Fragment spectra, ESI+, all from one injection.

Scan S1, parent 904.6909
ABUNDANT, above 33% of base peak: 115.112 [C7H15O+], 117.091 [C6H13O2+], 173.154 [C10H21O2+]
LESS ABUNDANT, 8-33%: 59.049 [C3H7O+], 712.466, 903.128
LOW ABUNDANCE, below 8%: 71.935, 99.081 [C6H11O+], 119.111, 175.133 [C9H19O3+], 231.197, 308.158, 388.737, 484.714
Result: Tentative composition C46H98NO15+. Observed at 10.1 min.
Chance of each structure for C46H94O15 [M+NH4]+: CCCCOCC(C)OCC(C)OCC(C)OCC(C)OCC(C)OCC(C)OCC(C)OCC(C)OCC(C)OCC(C)OCC(C)OCC(C)OCC(C)OCC(C)O (0.38); CCCCOC(C)COC(C)COC(C)COC(C)COC(C)COC(C)COC(C)COC(C)COC(C)COC(C)COC(C)COC(C)COC(C)COC(C)CO (0.11); not listed (0.51)

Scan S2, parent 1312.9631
ABUNDANT, above 33% of base peak: 115.075 [C6H11O2+], 117.091 [C6H13O2+], 175.133 [C9H19O3+]
LESS ABUNDANT, 8-33%: 59.049 [C3H7O+], 87.044 [C4H7O2+], 99.080 [C6H11O+], 157.122 [C9H17O2+], 233.175 [C12H25O4+]
LOW ABUNDANCE, below 8%: 57.034, 97.064 [C6H9O+], 101.096 [C6H13O+], 118.093, 135.101, 159.138 [C9H19O2+]
Result: Tentatively CC(O)COC(C)COC(C)COC(C)COC(C)COC(C)COC(C)COC(C)COC(C)COC(C)COC(C)COC(C)COC(C)COC(C)COC(C)COC(C)COC(C)COC(C)COC(C)COC(C)COC(C)COC(C)CO (C66H134O23, [M+NH4]+). Observed at 10.2 min.
Chance of each structure for C66H134O23 [M+NH4]+: CC(O)COC(C)COC(C)COC(C)COC(C)COC(C)COC(C)COC(C)COC(C)COC(C)COC(C)COC(C)COC(C)COC(C)COC(C)COC(C)COC(C)COC(C)COC(C)COC(C)COC(C)COC(C)CO (0.62); not listed (0.38)

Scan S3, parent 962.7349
ABUNDANT, above 33% of base peak: 115.112 [C7H15O+], 117.091 [C6H13O2+], 173.153 [C10H21O2+]
LESS ABUNDANT, 8-33%: 59.049 [C3H7O+], 89.059 [C4H9O2+], 133.086
LOW ABUNDANCE, below 8%: 97.101 [C7H13+], 101.096 [C6H13O+], 115.075 [C6H11O2+], 174.156, 175.133 [C9H19O3+], 177.111 [C8H17O4+], 231.196 [C13H27O3+], 233.174 [C12H25O4+]
Result: Tentative composition C49H104NO16+. Observed at 10.3 min.
Chance of each structure for C49H100O16 [M+NH4]+: CCCCOCC(C)OCC(C)OCC(C)OCC(C)OCC(C)OCC(C)OCC(C)OCC(C)OCC(C)OCC(C)OCC(C)OCC(C)OCC(C)OCC(C)OCC(C)O (in silico) (0.13); not listed (0.87)

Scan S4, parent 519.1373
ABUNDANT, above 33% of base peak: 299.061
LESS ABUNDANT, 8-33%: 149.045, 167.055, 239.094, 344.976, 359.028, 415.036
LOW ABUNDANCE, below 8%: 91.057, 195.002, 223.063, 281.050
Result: Reads as siloxane background ion. Observed at 10.3 min.

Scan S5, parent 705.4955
ABUNDANT, above 33% of base peak: 453.218 [C27H34O4P+], 579.359 [C36H52O4P+ loss of C9H18], 580.362, 705.499 [C45H70O4P+ precursor]
LESS ABUNDANT, 8-33%: 71.085 [C5H11+], 327.077 [C18H16O4P+], 454.221
LOW ABUNDANCE, below 8%: 85.101 [C6H13+], 328.082, 581.364
Result: C45H70O4P+; most likely C45H69O4P as [M+H]+. No structure assigned. Class: Organic phosphoric acids and derivatives. Observed at 10.4 min.
Chance of each structure for C45H69O4P [M+H]+: tris(4-nonylphenyl) phosphate, CCCCCCCCCc1ccc(OP(=O)(Oc2ccc(CCCCCCCCC)cc2)Oc2ccc(CCCCCCCCC)cc2)cc1 (0.09); tris(2-nonylphenyl) phosphate, CCCCCCCCCc1ccccc1OP(=O)(Oc1ccccc1CCCCCCCCC)Oc1ccccc1CCCCCCCCC (0.08); tris[2-(7-methyloctyl)phenyl] phosphate, CC(C)CCCCCCc1ccccc1OP(=O)(Oc1ccccc1CCCCCCC(C)C)Oc1ccccc1CCCCCCC(C)C (0.04); not listed (0.79)

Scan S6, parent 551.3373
ABUNDANT, above 33% of base peak: 495.269, 496.273
LESS ABUNDANT, 8-33%: 219.174 [C15H23O+], 233.153 [C15H21O2+], 259.169 [C17H23O2+], 333.169 [C19H25O5+], 421.200 [C26H29O5+ loss of C8H18O], 439.209 [C26H31O6+ loss of C8H16], 449.268 [C29H37O4+ loss of C5H10O2], 451.320 [C30H43O3+ loss of C4H4O3], 477.263 [C30H37O5+ loss of C4H10O], 505.331 [C33H45O4+ loss of CH2O2], 533.326 [C34H45O5+ loss of H2O], 534.329
Result: C34H47O6+; most likely C34H46O6 as [M+H]+. No structure assigned. Observed at 10.5 min.

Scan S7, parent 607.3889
ABUNDANT, above 33% of base peak: 495.264 [C30H40O4P+ loss of C8H16], 551.327 [C34H48O4P+ loss of C4H8]
LESS ABUNDANT, 8-33%: 439.202 [C26H32O4P+ loss of C12H24], 496.268, 552.330
LOW ABUNDANCE, below 8%: 89.059, 133.085, 607.392 [C38H56O4P+ precursor]
Result: C38H56O4P+; most likely C38H55O4P as [M+H]+. No structure assigned. Observed at 10.6 min.
Chance of each structure for C38H55O4P [M+H]+: CC(C)(C)c1ccc(OP(=O)(Oc2ccc(C(C)(C)C)cc2C(C)(C)C)Oc2ccc(C(C)(C)C)cc2C(C)(C)C)cc1 (in silico) (0.17); (2-tert-butylphenyl) bis(2,4-ditert-butylphenyl) phosphate, CC(C)(C)c1ccc(OP(=O)(Oc2ccccc2C(C)(C)C)Oc2ccc(C(C)(C)C)cc2C(C)(C)C)c(C(C)(C)C)c1 (0.03); not listed (0.80)

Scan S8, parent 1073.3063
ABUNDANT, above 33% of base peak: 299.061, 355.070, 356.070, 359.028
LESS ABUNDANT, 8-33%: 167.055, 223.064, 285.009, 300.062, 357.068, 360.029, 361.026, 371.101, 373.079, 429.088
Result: Reads as siloxane background ion. Observed at 10.8 min.

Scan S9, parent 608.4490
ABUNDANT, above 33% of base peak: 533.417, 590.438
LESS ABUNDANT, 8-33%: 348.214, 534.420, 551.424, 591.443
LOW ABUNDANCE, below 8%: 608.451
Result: Neutral losses: H2O to 590.438, C2H5NO2 to 533.417. Ranked ion formulas (unconfirmed): C30H62N3O9+ (88% of fragment height). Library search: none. Observed at 10.9 min.

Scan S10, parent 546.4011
ABUNDANT, above 33% of base peak: 89.059, 133.086, 165.091 [C10H13O2+], 291.231 [C19H31O2+], 403.232 [C20H35O8+ loss of C9H21N]
LESS ABUNDANT, 8-33%: 71.085 [C5H11+], 85.101 [C6H13+], 121.064 [C8H9O+], 177.112, 209.117 [C12H17O3+], 247.205 [C17H27O+], 333.277, 335.258, 529.372 [C29H53O8+ loss of NH3]
Result: [M+NH4]+ of C29H52O8; a weak lead is CCCCCCCCCc1ccc(OCCOCCOCCOCCOCCOCCOCCO)cc1 or something close to it. Class: Benzene and substituted derivatives. Observed at 11.0 min.
Chance of each structure for C29H52O8 [M+NH4]+: CCCCCCCCCc1ccc(OCCOCCOCCOCCOCCOCCOCCO)cc1 (0.11); CCCCCCC(C)(C)c1ccc(OCCOCCOCCOCCOCCOCCOCCO)cc1 (0.11); not listed (0.78)

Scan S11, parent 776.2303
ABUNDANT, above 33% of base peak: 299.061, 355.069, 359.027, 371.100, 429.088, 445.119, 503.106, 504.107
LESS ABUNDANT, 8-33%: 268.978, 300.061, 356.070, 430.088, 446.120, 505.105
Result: Reads as siloxane background ion. Observed at 11.0 min.

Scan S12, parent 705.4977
ABUNDANT, above 33% of base peak: 453.218 [C27H34O4P+], 579.359 [C36H52O4P+ loss of C9H18], 580.362, 705.499 [C45H70O4P+ precursor]
LESS ABUNDANT, 8-33%: 71.085 [C5H11+], 85.101 [C6H13+], 327.078 [C18H16O4P+], 454.222
LOW ABUNDANCE, below 8%: 133.086, 193.158 [C13H21O+], 209.154, 343.133, 385.141, 703.527
Result: Tentative composition C45H70O4P+. Class: Organic phosphoric acids and derivatives. Observed at 11.1 min.
Chance of each structure for C45H69O4P [M+H]+: tris(4-nonylphenyl) phosphate, CCCCCCCCCc1ccc(OP(=O)(Oc2ccc(CCCCCCCCC)cc2)Oc2ccc(CCCCCCCCC)cc2)cc1 (0.09); tris(2-nonylphenyl) phosphate, CCCCCCCCCc1ccccc1OP(=O)(Oc1ccccc1CCCCCCCCC)Oc1ccccc1CCCCCCCCC (0.08); tris[2-(7-methyloctyl)phenyl] phosphate, CC(C)CCCCCCc1ccccc1OP(=O)(Oc1ccccc1CCCCCCC(C)C)Oc1ccccc1CCCCCCC(C)C (0.04); not listed (0.79)

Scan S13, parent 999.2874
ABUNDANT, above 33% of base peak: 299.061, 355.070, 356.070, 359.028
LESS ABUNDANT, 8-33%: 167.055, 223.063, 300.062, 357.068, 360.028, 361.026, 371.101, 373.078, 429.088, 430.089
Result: Reads as siloxane background ion. Observed at 11.1 min.

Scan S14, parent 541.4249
ABUNDANT, above 33% of base peak: 209.153 [C13H21O2+], 333.278 [C22H37O2+]
LESS ABUNDANT, 8-33%: 153.091 [C9H13O2+], 195.138 [C12H19O2+], 210.157, 277.216 [C18H29O2+], 334.282
LOW ABUNDANCE, below 8%: 191.143 [C13H19O+], 347.294 [C23H39O2+ loss of C12H18O2], 541.428 [C35H57O4+ precursor]
Result: Tentative composition C35H57O4+. Observed at 11.1 min.

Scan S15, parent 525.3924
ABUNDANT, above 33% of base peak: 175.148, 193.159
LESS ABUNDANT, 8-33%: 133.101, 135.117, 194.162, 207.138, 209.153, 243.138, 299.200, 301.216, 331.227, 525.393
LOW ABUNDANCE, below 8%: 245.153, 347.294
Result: Ranked ion formulas (unconfirmed): C34H53O4+ (89% of fragment height). Assuming C34H53O4+: peaks explained: 347.294 C23H39O2+, 331.227 C21H31O3+, 301.216 C20H29O2+, 299.200 C20H27O2+, 245.153 C16H21O2+, 243.138 C16H19O2+, 209.153 C13H21O2+, 207.138 C13H19O2+, 193.159 C13H21O+, 175.148 C13H19+, 135.117 C10H15+. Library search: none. Observed at 11.2 min.

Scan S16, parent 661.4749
ABUNDANT, above 33% of base peak: 661.475 [C36H66N2NaO7+ precursor]
LESS ABUNDANT, 8-33%: 421.267
LOW ABUNDANCE, below 8%: 89.059, 128.031 [C3H7NNaO3+], 133.086, 247.206 [C17H27O+], 283.262 [C18H35O2+], 291.231 [C19H31O2+], 343.130, 375.170, 422.269, 556.431 [C33H59NNaO4+ loss of C3H7NO3], 574.443 [C33H61NNaO5+ loss of C3H5NO2], 643.460
Result: Tentative composition C36H66N2NaO7+. Class: Carboxylic acids and derivatives. Observed at 11.2 min.
Chance of each structure for C36H66N2O7 [M+Na]+: CC(C)CCCCCCCC=CCCC(=O)OC(CCCCCCCCCCC(C)C)CC(=O)NCC(=O)NC(CO)C(=O)O (0.38); CCCCCC=CCCCCCCCC(=O)OC(CCCCCCCC)CCCCCCC(=O)NCC(=O)NC(CO)C(=O)O (0.09); CCCCC=CCCCCCCCC(=O)OC(CCCCCCCC)CCCCCCCC(=O)NCC(=O)NC(CO)C(=O)O (0.04); CCCC=CCCCCCCCC(=O)OC(CCCCCCCCC)CCCCCCCC(=O)NCC(=O)NC(CO)C(=O)O (0.03); not listed (0.46)

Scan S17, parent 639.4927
ABUNDANT, above 33% of base peak: 145.061 [C5H9N2O3+], 381.274 [C21H37N2O4+], 399.285 [C21H39N2O5+]
LESS ABUNDANT, 8-33%: 106.049 [C3H8NO3+], 237.221 [C16H29O+], 266.248 [C17H32NO+], 277.214, 294.243 [C18H32NO2+], 310.236 [C18H32NO3+], 312.253 [C18H34NO3+], 333.278 [C22H37O2+]
LOW ABUNDANCE, below 8%: 209.153 [C13H21O2+], 344.135, 395.292
Result: C36H67N2O7+; most likely C36H66N2O7 as [M+H]+. No structure assigned. Class: Carboxylic acids and derivatives. Observed at 11.2 min.
Chance of each structure for C36H66N2O7 [M+H]+: CC(C)CCCCCCCC=CCCC(=O)OC(CCCCCCCCCCC(C)C)CC(=O)NCC(=O)NC(CO)C(=O)O (0.19); CCCCCC=CCCCCCCCC(=O)OC(CCCCCCCC)CCCCCCC(=O)NCC(=O)NC(CO)C(=O)O (0.13); CCCCC=CCCCCCCCC(=O)OC(CCCCCCCC)CCCCCCCC(=O)NCC(=O)NC(CO)C(=O)O (0.09); not listed (0.59)

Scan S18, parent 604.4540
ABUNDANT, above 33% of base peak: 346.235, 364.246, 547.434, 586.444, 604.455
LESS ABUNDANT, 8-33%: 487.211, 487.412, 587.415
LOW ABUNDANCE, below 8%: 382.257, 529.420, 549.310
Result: Neutral losses: H2O to 586.444. Ranked ion formulas (unconfirmed): C34H63NNaO6+ (89% of fragment height). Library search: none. Observed at 11.5 min.

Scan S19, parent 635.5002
ABUNDANT, above 33% of base peak: 145.061 [C5H9N2O3+], 395.290 [C22H39N2O4+], 413.300 [C22H41N2O5+]
LESS ABUNDANT, 8-33%: 396.293, 414.303
LOW ABUNDANCE, below 8%: 133.086, 146.064, 187.071 [C7H11N2O4+], 233.226, 377.280, 381.275
Result: Tentative composition C37H67N2O6+. Observed at 11.5 min.

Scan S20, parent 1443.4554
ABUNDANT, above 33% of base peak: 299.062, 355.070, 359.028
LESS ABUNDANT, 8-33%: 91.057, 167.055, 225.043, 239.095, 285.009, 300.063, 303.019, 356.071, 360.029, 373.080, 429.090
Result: Reads as siloxane background ion. Observed at 11.6 min.

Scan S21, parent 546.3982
ABUNDANT, above 33% of base peak: 89.059, 133.086, 165.091 [C10H13O2+], 291.232 [C19H31O2+], 403.232 [C20H35O8+ loss of C9H21N]
LESS ABUNDANT, 8-33%: 71.085 [C5H11+], 85.101 [C6H13+], 121.065 [C8H9O+], 177.112, 193.122 [C12H17O2+], 209.117 [C12H17O3+], 247.205 [C17H27O+], 335.257, 405.219
Result: [M+NH4]+ of C29H52O8; a weak lead is CCCCCCCCCc1ccc(OCCOCCOCCOCCOCCOCCOCCO)cc1 or something close to it. Class: Benzene and substituted derivatives. Observed at 11.6 min.
Chance of each structure for C29H52O8 [M+NH4]+: CCCCCCCCCc1ccc(OCCOCCOCCOCCOCCOCCOCCO)cc1 (0.11); CCCCCCC(C)(C)c1ccc(OCCOCCOCCOCCOCCOCCOCCO)cc1 (0.11); not listed (0.78)

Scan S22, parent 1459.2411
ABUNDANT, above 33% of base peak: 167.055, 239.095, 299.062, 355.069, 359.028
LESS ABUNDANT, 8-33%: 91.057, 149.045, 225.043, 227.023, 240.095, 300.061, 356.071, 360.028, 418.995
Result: Reads as siloxane background ion. Observed at 11.6 min.

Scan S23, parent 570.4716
ABUNDANT, above 33% of base peak: 209.153 [C13H21O2+], 361.309
LESS ABUNDANT, 8-33%: 195.137 [C12H19O2+], 210.157, 310.237 [C18H32NO3+], 362.313
LOW ABUNDANCE, below 8%: 153.092 [C9H13O2+], 221.153 [C14H21O2+], 233.154, 305.247 [C20H33O2+], 333.280, 347.296, 375.328, 389.306
Result: Tentative composition C33H64NO6+. Another ion of the same compound would help confirm this. Observed at 11.7 min.

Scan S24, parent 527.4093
ABUNDANT, above 33% of base peak: 209.153 [C13H21O2+], 319.262 [C21H35O2+]
LESS ABUNDANT, 8-33%: 320.266, 527.408 [C34H55O4+ precursor]
LOW ABUNDANCE, below 8%: 210.156, 221.153 [C14H21O2+]
Result: Tentative composition C34H55O4+. Observed at 11.7 min.

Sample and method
Source: Ostreopsis
Instrument: LTQ Orbitrap Elite
Study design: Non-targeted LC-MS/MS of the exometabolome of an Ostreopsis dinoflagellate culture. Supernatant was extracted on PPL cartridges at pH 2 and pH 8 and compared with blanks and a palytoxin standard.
Extract: PPL solid phase extraction at pH 8
Method: HCD 25 fragmentation
Material: culture supernatant
Dataset: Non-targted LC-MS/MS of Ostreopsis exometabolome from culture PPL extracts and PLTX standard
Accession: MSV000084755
